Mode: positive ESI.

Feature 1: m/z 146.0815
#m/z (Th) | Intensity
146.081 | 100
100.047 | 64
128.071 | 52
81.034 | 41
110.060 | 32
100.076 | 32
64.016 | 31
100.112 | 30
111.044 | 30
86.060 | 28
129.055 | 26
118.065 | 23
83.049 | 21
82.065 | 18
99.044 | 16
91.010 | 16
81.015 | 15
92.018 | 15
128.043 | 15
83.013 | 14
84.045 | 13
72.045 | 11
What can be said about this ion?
The ion is C6H12NO3+. Observed at 7 s.
Peak formulas, by exact mass: 146.081: C6H12NO3+ (precursor); 129.055: C6H9O3+ loss of NH3; 128.071: C6H10NO2+ loss of H2O; 111.044: C6H7O2+ loss of H2O + NH3; 110.060: C6H8NO+ loss of 2 H2O; 100.076: C5H10NO+ loss of CH2O2; 99.044: C5H7O2+ loss of CH5NO; 86.060: C4H8NO+ loss of C2H4O2; 84.045: C4H6NO+ loss of C2H6O2; 83.049: C5H7O+ loss of CH5NO2; 83.013: C4H3O2+ loss of C2H9NO; 82.065: C5H8N+ loss of CH2O2 + H2O; 81.034: C5H5O+ loss of CH7NO2; 72.045: C3H6NO+ loss of C3H6O2

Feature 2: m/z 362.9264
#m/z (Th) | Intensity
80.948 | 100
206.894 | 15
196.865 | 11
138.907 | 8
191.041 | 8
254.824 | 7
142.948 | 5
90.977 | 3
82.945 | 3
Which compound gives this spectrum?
Reads as inorganic or metal-containing ion. Observed at 28 s.

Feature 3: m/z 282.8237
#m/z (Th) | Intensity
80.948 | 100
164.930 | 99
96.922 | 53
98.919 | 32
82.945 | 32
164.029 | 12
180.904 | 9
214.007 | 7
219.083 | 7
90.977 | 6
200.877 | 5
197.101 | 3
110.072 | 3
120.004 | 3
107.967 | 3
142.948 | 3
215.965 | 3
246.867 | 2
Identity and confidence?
Reads as inorganic or metal-containing ion. Observed at 29 s.

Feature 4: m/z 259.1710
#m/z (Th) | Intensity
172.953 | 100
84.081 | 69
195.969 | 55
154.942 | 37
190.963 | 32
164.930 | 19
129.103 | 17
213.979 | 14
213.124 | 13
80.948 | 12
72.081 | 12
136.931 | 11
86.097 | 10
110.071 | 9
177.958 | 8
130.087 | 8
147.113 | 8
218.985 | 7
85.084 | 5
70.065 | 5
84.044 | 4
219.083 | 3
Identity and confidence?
Small ions: 110.071 C5H8N3+. Observed at 34 s.

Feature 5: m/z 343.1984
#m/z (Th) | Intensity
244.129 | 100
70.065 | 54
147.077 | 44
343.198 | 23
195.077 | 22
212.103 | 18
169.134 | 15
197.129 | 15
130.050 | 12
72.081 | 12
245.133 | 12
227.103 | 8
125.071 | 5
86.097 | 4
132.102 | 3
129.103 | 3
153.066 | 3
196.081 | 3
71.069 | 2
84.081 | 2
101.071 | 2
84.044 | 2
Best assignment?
[M+H]+ of C15H26N4O5; a weak lead is Val-Pro-Gln, CC(C)C(N)C(=O)N1CCCC1C(=O)NC(CCC(N)=O)C(=O)O or something close to it. Observed at 43 s.
Peak formulas, by exact mass: 343.198: C15H27N4O5+ (precursor); 244.129: C10H18N3O4+ loss of C5H9NO; 227.103: C10H15N2O4+ loss of C5H12N2O; 212.103: C9H14N3O3+ loss of C6H13NO2; 197.129: C10H17N2O2+ loss of C5H10N2O3; 195.077: C9H11N2O3+ loss of C6H16N2O2; 169.134: C9H17N2O+ loss of C6H10N2O4; 147.077: C5H11N2O3+ loss of C10H16N2O2; 130.050: C5H8NO3+; 125.071: C6H9N2O+; 72.081: C4H10N+; 70.065: C4H8N+
Ranked candidates for C15H26N4O5 [M+H]+: 0.53 Val-Pro-Gln, CC(C)C(N)C(=O)N1CCCC1C(=O)NC(CCC(N)=O)C(=O)O; 0.47 other

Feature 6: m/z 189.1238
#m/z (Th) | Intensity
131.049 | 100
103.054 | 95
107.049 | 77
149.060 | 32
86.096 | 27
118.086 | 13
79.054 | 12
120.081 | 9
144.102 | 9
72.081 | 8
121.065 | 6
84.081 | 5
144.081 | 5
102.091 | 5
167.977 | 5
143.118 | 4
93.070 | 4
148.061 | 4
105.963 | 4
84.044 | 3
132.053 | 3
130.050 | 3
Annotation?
Best ion formula, uncertain: C8H17N2O3+. This scan alone may not settle the call. Observed at 61 s.

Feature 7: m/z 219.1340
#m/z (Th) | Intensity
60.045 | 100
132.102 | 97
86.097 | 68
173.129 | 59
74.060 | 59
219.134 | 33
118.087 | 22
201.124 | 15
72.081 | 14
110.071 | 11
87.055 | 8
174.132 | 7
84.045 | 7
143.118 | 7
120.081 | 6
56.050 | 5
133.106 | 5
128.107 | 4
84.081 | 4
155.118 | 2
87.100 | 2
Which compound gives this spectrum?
Ion C9H19N2O4+, likely [M+H]+ of C9H18N2O4; structure open. Observed at 66 s.
Peak formulas, by exact mass: 219.134: C9H19N2O4+ (precursor); 201.124: C9H17N2O3+ loss of H2O; 173.129: C8H17N2O2+ loss of CH2O2; 143.118: C7H15N2O+ loss of C2H4O3; 132.102: C6H14NO2+ loss of C3H5NO2; 128.107: C7H14NO+ loss of C2H5NO3; 120.081: C8H10N+ loss of CH9NO4; 118.087: C5H12NO2+ loss of C4H7NO2; 87.055: C3H7N2O+ loss of C6H12O3; 86.097: C5H12N+ loss of C4H7NO4; 84.045: C4H6NO+ loss of C5H13NO3; 74.060: C3H8NO+ loss of C6H11NO3; 72.081: C4H10N+ loss of C5H9NO4; 60.045: C2H6NO+ loss of C7H13NO3; 56.050: C3H6N+ loss of C6H13NO4
Ranked candidates for C9H18N2O4 [M+H]+: 0.30 Serylleucine, CC(C)CC(NC(=O)C(N)CO)C(=O)O; 0.13 Ser-Ile, CCC(C)C(NC(=O)C(N)CO)C(=O)O; 0.57 other

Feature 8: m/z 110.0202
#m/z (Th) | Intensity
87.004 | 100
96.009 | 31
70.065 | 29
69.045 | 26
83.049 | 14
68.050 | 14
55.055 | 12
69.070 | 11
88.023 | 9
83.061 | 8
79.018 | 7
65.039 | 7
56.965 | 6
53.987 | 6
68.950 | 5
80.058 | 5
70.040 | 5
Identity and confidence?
Small ions: 65.039 C5H5+. Observed at 67 s.

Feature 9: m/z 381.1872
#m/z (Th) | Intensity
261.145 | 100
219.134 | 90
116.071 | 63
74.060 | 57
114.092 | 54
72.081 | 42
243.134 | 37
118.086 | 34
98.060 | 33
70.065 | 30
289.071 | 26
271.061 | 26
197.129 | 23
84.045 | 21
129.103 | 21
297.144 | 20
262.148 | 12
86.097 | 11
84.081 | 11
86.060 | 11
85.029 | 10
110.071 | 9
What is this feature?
Ion C15H29N2O9+, likely [M+H]+ of C15H28N2O9; structure open. Observed at 80 s.
Peak formulas, by exact mass: 297.144: C14H21N2O5+ loss of CH8O4; 261.145: C11H21N2O5+ loss of C4H8O4; 243.134: C11H19N2O4+ loss of C4H10O5; 219.134: C9H19N2O4+ loss of C6H10O5; 197.129: C10H17N2O2+ loss of C5H12O7; 129.103: C6H13N2O+; 118.086: C5H12NO2+; 116.071: C5H10NO2+; 114.092: C6H12NO+; 98.060: C5H8NO+; 86.097: C5H12N+; 86.060: C4H8NO+; 85.029: C4H5O2+; 84.081: C5H10N+; 84.045: C4H6NO+; 74.060: C3H8NO+; 72.081: C4H10N+; 70.065: C4H8N+

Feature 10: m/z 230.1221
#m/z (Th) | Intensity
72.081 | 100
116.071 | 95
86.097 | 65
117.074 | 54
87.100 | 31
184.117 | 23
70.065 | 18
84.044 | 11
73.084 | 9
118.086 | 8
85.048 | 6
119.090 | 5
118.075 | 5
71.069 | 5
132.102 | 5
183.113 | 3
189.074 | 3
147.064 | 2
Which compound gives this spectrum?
Ion C10H17N2O4+, likely [M+H]+ of C10H16N2O4; structure open. The selected precursor is its M+1 isotope peak. Observed at 133 s.

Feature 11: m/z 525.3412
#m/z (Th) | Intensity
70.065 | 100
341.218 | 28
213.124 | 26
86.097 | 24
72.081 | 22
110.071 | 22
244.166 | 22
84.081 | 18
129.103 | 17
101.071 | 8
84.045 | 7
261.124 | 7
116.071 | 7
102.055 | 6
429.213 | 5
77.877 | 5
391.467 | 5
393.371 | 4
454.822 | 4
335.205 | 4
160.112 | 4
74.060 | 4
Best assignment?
Ion C25H45N6O6+, likely [M+H]+ of C25H44N6O6; structure open. This scan alone may not settle the call. Observed at 170 s.
Peak formulas, by exact mass: 393.371: C22H45N6+ loss of C3O6; 335.205: C12H27N6O5+ loss of C13H18O; 261.124: C14H17N2O3+; 244.166: C11H22N3O3+; 213.124: C10H17N2O3+; 160.112: C11H14N+; 129.103: C6H13N2O+; 116.071: C5H10NO2+; 110.071: C5H8N3+; 102.055: C4H8NO2+; 101.071: C4H9N2O+; 86.097: C5H12N+; 84.081: C5H10N+; 84.045: C4H6NO+; 74.060: C3H8NO+; 72.081: C4H10N+; 70.065: C4H8N+
Ranked candidates for C25H44N6O6 [M+H]+: 0.12 CCC(C)C(NC(=O)C(C)N)C(=O)N1CCCC1C(=O)N1CCCC1C(=O)NC(CCCCN)C(=O)O (in silico); 0.08 CC(C)CC(NC(=O)C(C)N)C(=O)N1CCCC1C(=O)N1CCCC1C(=O)NC(CCCCN)C(=O)O (in silico); 0.80 other

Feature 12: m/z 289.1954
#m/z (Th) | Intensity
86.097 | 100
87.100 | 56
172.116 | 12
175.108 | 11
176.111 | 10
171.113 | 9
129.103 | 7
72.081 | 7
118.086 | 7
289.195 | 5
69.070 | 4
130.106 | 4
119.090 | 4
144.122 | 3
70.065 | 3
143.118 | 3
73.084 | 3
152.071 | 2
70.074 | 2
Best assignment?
Ion C13H26N3O4+, likely [M+H]+ of C13H25N3O4; structure open. Class: Polypeptides. The selected precursor is its M+1 isotope peak. Observed at 180 s.

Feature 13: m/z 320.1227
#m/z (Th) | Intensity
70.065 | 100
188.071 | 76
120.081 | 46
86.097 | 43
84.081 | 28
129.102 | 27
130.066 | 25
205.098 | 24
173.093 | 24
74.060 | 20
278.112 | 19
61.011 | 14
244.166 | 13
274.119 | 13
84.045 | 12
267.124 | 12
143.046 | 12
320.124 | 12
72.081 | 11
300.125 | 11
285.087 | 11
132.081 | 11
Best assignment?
Precursor loses C2H2O to 278.112. Small ions: 173.093 C7H13N2O3+, 143.046 C5H7N2O3+, 132.081 C9H10N+, 130.066 C9H8N+, 129.102 C6H13N2O+, 120.081 C8H10N+, 86.097 C5H12N+, 84.081 C5H10N+, 84.045 C4H6NO+, 74.060 C3H8NO+, 72.081 C4H10N+, 70.065 C4H8N+. Commonly read as 130.066 (indole methylene), 120.081 (phenylalanine immonium), 86.097 (leucine or isoleucine immonium), though other structures fit. Observed at 189 s.

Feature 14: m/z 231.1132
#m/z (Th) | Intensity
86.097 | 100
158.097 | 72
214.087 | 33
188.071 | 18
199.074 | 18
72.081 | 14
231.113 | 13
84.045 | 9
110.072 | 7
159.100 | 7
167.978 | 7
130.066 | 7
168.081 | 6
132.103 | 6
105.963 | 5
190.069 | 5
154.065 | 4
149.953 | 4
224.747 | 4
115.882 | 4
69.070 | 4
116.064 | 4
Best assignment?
The ion is C13H15N2O2+. Observed at 192 s.
Peak formulas, by exact mass: 231.113: C13H15N2O2+ (precursor); 214.087: C13H12NO2+ loss of NH3; 188.071: C11H10NO2+ loss of C2H5N; 168.081: C12H10N+ loss of CH5NO2; 158.097: C11H12N+ loss of C2H3NO2; 154.065: C11H8N+ loss of C2H7NO2; 130.066: C9H8N+ loss of C4H7NO2; 84.045: C4H6NO+ loss of C9H9NO; 72.081: C4H10N+ loss of C9H5NO2

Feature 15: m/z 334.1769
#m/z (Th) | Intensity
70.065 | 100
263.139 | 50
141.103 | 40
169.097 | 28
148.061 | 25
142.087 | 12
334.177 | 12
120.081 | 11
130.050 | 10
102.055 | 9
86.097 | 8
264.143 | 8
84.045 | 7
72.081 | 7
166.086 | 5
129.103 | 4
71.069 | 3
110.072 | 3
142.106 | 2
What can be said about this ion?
Likely Ala-Pro-Phe, CC(N)C(=O)N1CCCC1C(=O)NC(Cc1ccccc1)C(=O)O or a close isomer (C17H23N3O4, [M+H]+). Observed at 196 s.
Peak formulas, by exact mass: 334.177: C17H24N3O4+ (precursor); 263.139: C14H19N2O3+ loss of C3H5NO; 169.097: C8H13N2O2+ loss of C9H11NO2; 166.086: C9H12NO2+ loss of C8H12N2O2; 148.061: C5H10NO4+ loss of C12H14N2; 142.087: C7H12NO2+ loss of C10H12N2O2; 141.103: C7H13N2O+ loss of C10H11NO3; 130.050: C5H8NO3+; 129.103: C6H13N2O+; 120.081: C8H10N+; 102.055: C4H8NO2+; 86.097: C5H12N+; 84.045: C4H6NO+; 72.081: C4H10N+; 70.065: C4H8N+
Ranked candidates for C17H23N3O4 [M+H]+: 0.73 Ala-Pro-Phe, CC(N)C(=O)N1CCCC1C(=O)NC(Cc1ccccc1)C(=O)O; 0.27 other

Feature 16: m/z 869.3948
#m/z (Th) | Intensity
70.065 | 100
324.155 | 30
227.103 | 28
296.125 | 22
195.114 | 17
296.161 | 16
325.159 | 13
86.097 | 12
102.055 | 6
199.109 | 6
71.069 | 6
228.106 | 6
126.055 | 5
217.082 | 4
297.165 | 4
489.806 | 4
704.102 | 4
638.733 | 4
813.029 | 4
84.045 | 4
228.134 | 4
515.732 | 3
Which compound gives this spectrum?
Small ions: 102.055 C4H8NO2+, 86.097 C5H12N+, 70.065 C4H8N+. Commonly read as 70.065 (proline immonium), though other structures fit. Observed at 219 s.

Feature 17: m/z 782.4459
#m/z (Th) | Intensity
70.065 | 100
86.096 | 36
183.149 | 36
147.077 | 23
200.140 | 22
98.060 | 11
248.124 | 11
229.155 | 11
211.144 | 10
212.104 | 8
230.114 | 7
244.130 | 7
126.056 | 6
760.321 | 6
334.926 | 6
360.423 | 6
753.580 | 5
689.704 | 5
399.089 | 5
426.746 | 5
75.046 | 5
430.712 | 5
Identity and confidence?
Small ions: 147.077 C5H11N2O3+, 126.056 C6H8NO2+, 98.060 C5H8NO+, 86.096 C5H12N+, 70.065 C4H8N+. Commonly read as 86.096 (leucine or isoleucine immonium), 70.065 (proline immonium), though other structures fit. Observed at 228 s.

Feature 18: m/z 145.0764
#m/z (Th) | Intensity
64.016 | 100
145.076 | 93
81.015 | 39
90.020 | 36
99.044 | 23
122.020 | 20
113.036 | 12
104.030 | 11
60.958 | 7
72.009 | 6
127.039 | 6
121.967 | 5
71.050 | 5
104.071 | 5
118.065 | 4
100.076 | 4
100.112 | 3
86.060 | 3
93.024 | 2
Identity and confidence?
No confident match or formula. Observed at 233 s.

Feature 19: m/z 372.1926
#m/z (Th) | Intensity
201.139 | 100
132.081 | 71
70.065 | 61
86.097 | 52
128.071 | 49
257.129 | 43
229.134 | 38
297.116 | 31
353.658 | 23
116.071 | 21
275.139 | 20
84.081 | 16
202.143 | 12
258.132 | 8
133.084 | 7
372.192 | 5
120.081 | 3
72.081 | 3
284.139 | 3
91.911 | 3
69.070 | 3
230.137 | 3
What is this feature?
Ion C20H26N3O4+, likely [M+H]+ of C20H25N3O4; structure open. Class: Carboxylic acids and derivatives. Observed at 247 s.
Peak formulas, by exact mass: 372.192: C20H26N3O4+ (precursor); 275.139: C15H19N2O3+ loss of C5H7NO; 257.129: C15H17N2O2+ loss of C5H9NO2; 229.134: C14H17N2O+ loss of C6H9NO3; 201.139: C13H17N2+ loss of C7H9NO4; 132.081: C9H10N+; 128.071: C6H10NO2+; 116.071: C5H10NO2+; 86.097: C5H12N+; 84.081: C5H10N+; 70.065: C4H8N+

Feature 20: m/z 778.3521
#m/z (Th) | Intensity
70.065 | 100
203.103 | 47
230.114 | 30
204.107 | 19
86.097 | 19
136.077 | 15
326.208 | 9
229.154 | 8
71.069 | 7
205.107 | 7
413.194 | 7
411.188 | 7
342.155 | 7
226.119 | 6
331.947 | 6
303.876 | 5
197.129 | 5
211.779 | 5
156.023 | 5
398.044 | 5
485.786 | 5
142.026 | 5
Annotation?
Small ions: 86.097 C5H12N+, 70.065 C4H8N+. Commonly read as 86.097 (leucine or isoleucine immonium), 70.065 (proline immonium), though other structures fit. Observed at 247 s.

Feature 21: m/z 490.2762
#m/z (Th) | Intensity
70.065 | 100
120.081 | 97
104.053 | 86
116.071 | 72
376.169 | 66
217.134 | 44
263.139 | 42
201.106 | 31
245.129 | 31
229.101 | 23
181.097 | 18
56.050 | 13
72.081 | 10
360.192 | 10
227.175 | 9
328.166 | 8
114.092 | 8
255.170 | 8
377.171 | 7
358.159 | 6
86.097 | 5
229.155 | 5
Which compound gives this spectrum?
Ion C22H40N3O9+, likely [M+H]+ of C22H39N3O9; structure open. Class: Carboxylic acids and derivatives. This scan alone may not settle the call. Observed at 261 s.
Peak formulas, by exact mass: 360.192: C19H26N3O4+ loss of C3H14O5; 263.139: C14H19N2O3+; 255.170: C13H23N2O3+; 245.129: C14H17N2O2+; 229.155: C11H21N2O3+; 229.101: C18H13+; 227.175: C12H23N2O2+; 217.134: C13H17N2O+; 181.097: C9H13N2O2+; 120.081: C8H10N+; 116.071: C5H10NO2+; 114.092: C6H12NO+; 86.097: C5H12N+; 72.081: C4H10N+; 70.065: C4H8N+; 56.050: C3H6N+

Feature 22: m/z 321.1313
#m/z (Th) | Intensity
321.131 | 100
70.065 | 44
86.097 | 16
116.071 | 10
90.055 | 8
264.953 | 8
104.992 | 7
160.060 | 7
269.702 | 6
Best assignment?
Small ions: 116.071 C5H10NO2+, 90.055 C3H8NO2+, 86.097 C5H12N+, 70.065 C4H8N+. Commonly read as 86.097 (leucine or isoleucine immonium), 70.065 (proline immonium), though other structures fit. Observed at 269 s.

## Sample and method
Sample origin: Staphylococcus aureus
Mass spectrometer: Q Exactive
Preparation in this study: Culture supernatant sampled every 30 min; reverse-phase C18 LC-MS/MS on a Q Exactive, electrospray positive mode.
This injection: strain: USA300; method: C18 reverse phase, positive ESI, Q Exactive; time: 120 min; material: culture supernatant; medium: RPMI + 10% LB
Title: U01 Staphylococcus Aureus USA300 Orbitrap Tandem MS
